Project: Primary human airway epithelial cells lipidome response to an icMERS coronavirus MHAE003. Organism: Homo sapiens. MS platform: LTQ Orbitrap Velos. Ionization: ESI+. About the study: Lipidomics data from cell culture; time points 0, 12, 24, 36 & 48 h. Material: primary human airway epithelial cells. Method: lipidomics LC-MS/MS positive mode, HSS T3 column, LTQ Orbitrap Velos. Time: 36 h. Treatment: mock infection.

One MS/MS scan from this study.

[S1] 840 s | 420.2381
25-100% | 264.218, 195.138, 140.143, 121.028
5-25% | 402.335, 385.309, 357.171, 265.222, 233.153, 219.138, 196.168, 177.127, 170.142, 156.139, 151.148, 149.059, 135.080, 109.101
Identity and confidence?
By mass alone: 156.139 C9H18NO+, 151.148 C11H19+, 140.143 C9H18N+, 109.101 C8H13+.
